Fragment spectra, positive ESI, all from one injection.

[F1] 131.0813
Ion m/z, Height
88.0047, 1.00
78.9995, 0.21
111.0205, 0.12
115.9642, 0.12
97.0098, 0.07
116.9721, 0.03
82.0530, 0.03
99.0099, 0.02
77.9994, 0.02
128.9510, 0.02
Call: Ion formula probably C5H11N2O2+. Another ion of the same compound would help confirm this. Some main peaks are unassigned, so the spectrum may be mixed. Observed at 16.7 min.

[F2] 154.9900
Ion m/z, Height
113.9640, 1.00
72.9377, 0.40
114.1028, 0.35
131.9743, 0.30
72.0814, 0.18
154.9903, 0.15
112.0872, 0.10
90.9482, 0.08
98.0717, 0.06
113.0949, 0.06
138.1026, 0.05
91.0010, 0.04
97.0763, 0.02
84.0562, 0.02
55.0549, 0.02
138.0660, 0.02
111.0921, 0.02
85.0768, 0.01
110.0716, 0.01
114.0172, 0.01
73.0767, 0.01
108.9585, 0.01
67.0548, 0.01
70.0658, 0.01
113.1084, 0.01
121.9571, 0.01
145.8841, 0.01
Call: Likely iron adduct ion: FeC4H7N2O+. Estimated probability 0.95. Observed at 16.8 min.

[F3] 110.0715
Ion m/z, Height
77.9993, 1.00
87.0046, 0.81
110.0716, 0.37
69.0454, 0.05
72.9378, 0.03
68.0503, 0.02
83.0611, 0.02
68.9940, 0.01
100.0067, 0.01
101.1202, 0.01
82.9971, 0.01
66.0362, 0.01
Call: The ion is C5H8N3+. A better scan would help confirm this. Some main peaks are unassigned, so the spectrum may be mixed. Observed at 16.8 min.

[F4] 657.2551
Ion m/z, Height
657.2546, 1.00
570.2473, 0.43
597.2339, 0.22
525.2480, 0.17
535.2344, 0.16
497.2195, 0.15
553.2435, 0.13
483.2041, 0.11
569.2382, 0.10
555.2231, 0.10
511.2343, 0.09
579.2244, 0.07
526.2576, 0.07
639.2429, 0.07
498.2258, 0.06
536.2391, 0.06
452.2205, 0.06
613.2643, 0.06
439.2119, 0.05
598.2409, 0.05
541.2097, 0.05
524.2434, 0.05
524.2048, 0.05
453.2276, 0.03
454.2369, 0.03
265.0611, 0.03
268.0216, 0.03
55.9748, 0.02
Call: Candidate ion formulas, none certain: C34H41O13+ (96% of fragment height). If right, neutral C34H40O13, [M+H]+. Assuming C34H41O13+: peaks explained: 639.2429 C34H39O12+, 613.2643 C33H41O11+, 597.2339 C32H37O11+, 579.2244 C32H35O10+, 569.2382 C31H37O10+, 555.2231 C30H35O10+, 553.2435 C31H37O9+, 541.2097 C29H33O10+, 535.2344 C31H35O8+, 525.2480 C30H37O8+, 511.2343 C29H35O8+, 497.2195 C28H33O8+, 483.2041 C27H31O8+, 453.2276 C27H33O6+, 439.2119 C26H31O6+. Observed at 16.8 min.

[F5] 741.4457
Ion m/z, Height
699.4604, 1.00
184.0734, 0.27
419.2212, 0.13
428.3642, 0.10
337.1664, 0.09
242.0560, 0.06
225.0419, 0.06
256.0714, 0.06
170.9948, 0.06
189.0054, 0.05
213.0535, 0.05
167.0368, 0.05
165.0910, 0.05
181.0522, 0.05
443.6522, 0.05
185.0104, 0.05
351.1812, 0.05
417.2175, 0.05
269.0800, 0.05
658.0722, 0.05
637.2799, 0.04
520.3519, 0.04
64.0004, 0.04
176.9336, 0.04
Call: Ion formula probably C41H67NaO8P+. Another ion of the same compound would help confirm this. Some main peaks are unassigned, so the spectrum may be mixed. Observed at 16.8 min.

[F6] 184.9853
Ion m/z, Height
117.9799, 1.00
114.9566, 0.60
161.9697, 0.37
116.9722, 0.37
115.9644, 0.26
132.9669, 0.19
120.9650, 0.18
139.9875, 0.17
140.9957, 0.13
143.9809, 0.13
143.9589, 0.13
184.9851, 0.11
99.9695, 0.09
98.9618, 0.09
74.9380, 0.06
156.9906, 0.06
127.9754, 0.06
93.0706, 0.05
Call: Reads as inorganic or metal-containing ion. Estimated probability 0.80. Observed at 16.8 min.

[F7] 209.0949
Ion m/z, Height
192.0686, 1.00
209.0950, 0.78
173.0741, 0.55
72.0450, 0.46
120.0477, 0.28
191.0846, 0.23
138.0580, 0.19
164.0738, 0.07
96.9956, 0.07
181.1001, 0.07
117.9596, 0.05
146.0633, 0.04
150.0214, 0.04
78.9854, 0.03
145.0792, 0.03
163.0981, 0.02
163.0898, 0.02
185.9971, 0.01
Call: Ion formula probably C7H17N2O3S+. The call may need more than this one scan. Estimated probability 0.83. Observed at 16.8 min.
Assigned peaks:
- m/z 72.0450 C3H6NO+
- m/z 96.9956 CH5O3S+
- m/z 120.0477 C4H10NOS+ loss of C3H7NO2
- m/z 138.0580 C4H12NO2S+ loss of C3H5NO
- m/z 146.0633 C6H12NOS+ loss of CH5NO2
- m/z 164.0738 C6H14NO2S+ loss of CH3NO
- m/z 173.0741 C7H13N2OS+ loss of 2 H2O
- m/z 181.1001 C6H17N2O2S+ loss of CO
- m/z 191.0846 C7H15N2O2S+ loss of H2O
- m/z 192.0686 C7H14NO3S+ loss of NH3
- m/z 209.0950 C7H17N2O3S+ precursor

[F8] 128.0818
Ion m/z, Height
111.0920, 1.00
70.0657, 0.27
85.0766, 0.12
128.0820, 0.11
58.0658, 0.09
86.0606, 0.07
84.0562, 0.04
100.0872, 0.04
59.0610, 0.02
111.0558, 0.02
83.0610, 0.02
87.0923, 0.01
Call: Ion formula probably C5H10N3O+. Some main peaks are unassigned, so the spectrum may be mixed. Observed at 16.8 min.

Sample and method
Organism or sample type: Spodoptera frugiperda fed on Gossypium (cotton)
Mass spectrometer: Q Exactive
Preparation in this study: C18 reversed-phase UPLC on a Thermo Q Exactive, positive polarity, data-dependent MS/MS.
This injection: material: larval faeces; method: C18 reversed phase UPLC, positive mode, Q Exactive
Dataset: Massive Cotton pos gutcontent faeces
